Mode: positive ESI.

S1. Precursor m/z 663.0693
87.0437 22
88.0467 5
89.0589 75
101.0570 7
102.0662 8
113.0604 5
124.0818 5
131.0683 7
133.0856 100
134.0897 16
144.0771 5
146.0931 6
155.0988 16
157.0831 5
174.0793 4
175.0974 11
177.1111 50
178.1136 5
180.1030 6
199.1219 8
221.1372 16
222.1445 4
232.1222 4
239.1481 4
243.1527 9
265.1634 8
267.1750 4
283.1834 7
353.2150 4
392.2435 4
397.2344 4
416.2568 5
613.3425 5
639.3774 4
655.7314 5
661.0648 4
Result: Fragments with one fitting formula: 113.0604 C6H9O2+, 89.0589 C4H9O2+, 87.0437 C4H7O2+. Eluted at 242 s.

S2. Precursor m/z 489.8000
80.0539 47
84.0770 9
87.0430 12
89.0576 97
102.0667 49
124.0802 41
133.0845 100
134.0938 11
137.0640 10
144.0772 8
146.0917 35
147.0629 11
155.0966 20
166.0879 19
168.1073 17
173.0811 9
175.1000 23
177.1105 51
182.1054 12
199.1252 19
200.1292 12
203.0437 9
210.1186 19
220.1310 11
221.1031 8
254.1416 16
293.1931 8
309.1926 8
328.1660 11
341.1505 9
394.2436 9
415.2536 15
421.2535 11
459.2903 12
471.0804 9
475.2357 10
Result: Fragments with one fitting formula: 89.0576 C4H9O2+, 87.0430 C4H7O2+. Eluted at 247 s.

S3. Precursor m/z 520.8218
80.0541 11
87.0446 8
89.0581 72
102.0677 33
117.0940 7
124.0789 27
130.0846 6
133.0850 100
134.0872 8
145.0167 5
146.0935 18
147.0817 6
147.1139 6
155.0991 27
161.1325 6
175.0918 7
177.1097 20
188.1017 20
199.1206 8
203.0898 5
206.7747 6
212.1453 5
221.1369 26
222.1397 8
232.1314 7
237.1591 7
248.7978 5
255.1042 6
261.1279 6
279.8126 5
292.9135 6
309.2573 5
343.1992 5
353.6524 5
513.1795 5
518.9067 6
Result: Fragments with one fitting formula: 89.0581 C4H9O2+, 87.0446 C4H7O2+. Eluted at 249 s.

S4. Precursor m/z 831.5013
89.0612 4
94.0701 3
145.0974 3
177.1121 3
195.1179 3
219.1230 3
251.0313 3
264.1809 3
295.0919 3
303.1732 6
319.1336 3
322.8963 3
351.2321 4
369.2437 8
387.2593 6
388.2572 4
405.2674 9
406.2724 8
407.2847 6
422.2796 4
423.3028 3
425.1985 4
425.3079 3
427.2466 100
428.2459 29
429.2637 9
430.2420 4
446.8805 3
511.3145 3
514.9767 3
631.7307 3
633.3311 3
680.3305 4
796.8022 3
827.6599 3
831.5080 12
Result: Ion formula probably C48H72NaO10+. Likely class: Steroids and steroid derivatives. Eluted at 255 s.

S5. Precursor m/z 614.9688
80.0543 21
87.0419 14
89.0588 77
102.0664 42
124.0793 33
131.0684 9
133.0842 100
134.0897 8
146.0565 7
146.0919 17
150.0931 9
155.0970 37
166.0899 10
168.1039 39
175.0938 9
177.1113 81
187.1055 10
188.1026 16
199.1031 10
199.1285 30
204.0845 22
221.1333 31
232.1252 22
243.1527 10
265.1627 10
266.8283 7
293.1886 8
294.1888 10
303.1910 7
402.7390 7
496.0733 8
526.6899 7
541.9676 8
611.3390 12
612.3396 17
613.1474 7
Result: Fragments with one fitting formula: 89.0588 C4H9O2+, 87.0419 C4H7O2+. Eluted at 264 s.

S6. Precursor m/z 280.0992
95.0466 1
148.0205 1 C8H6NS+
159.0331 1
162.0352 4 C9H8NS+
164.0143 3 C8H6NOS+
166.0303 2 C8H8NOS+
173.0276 2
179.0347 1
187.0458 1
190.0361 2
192.0495 6
200.0484 1
202.0397 1
204.0471 3 C11H10NOS+ loss of C3H8O2
206.0636 4 C11H12NOS+ loss of C3H6O2
207.0827 1 C12H15OS+ loss of C2H3NO2
216.0814 2 C13H14NS+ loss of CH2O2 + H2O
216.2451 2
217.9516 2
218.0704 4
219.0689 2
234.0694 2
234.0917 4 C13H16NOS+ loss of CH2O2
235.0924 1
238.1387 2
241.1286 2
251.1334 2
258.8906 2
262.0890 16 C14H16NO2S+ loss of H2O
263.0865 2
263.2260 2
264.1152 1
270.1288 2
273.0932 1
275.0920 1
280.0990 100 C14H18NO3S+ precursor
Result: Ion formula C14H18NO3S+; adduct and structure open. A better scan would help confirm this. Eluted at 266 s.

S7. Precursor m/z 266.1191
92.0594 7
94.0383 5
117.0586 4
121.0642 5 C8H9O+
142.0738 4
153.0200 5
156.0113 6 C6H6NO2S+
167.0791 6
173.0750 4
185.0827 6
188.0921 7
191.1034 8
193.0685 4
201.1178 6
205.0525 4
215.0894 5
218.0655 17
224.1143 5
225.1246 7
226.0838 4
226.1153 5
230.0624 7
232.0799 17 C13H14NOS+ loss of CH6O
232.1110 9
233.0863 12
233.1871 4
234.0658 5
241.1257 5
248.0065 4
248.1078 100 C14H18NOS+ loss of H2O
249.1112 26
250.1048 9
250.1312 10
254.1214 4
259.9250 5
266.1212 60 C14H20NO2S+ precursor
Result: Likely formula C14H19NO2S ([M+H]+, ion C14H20NO2S+). A better scan would help confirm this. Eluted at 266 s.

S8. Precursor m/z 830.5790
199.1494 2
231.1729 4
243.1393 4
245.1532 2
271.1702 4 C18H23O2+
307.2390 4 C23H31+
325.2528 2
335.2363 6 C24H31O+
343.2586 3
353.2477 33
354.2512 12
369.2364 3
371.2547 13 C24H35O3+
389.2688 13 C24H37O4+
390.2719 9
407.2794 34
408.2825 5
422.2924 4
424.3061 20 C24H42NO5+
425.3054 7
427.2510 3
429.2608 100 C26H37O5+
430.2624 10
445.2253 3
447.2708 4
629.3883 8
629.8900 4
630.3992 3
813.5496 5 C48H77O10+ loss of NH3
Result: Ion formula probably C48H80NO10+. This ion alone may not settle the call. Eluted at 270 s.

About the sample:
Source: Homo sapiens
Acquired on: maXis impact HD
Study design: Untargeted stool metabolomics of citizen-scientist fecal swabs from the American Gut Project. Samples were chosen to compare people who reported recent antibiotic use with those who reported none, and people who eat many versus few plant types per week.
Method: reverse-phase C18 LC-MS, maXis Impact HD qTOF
Material: stool (fecal swab)
Extract: 90% ethanol-water
Study: American Gut Phase 1 - Metabolomics
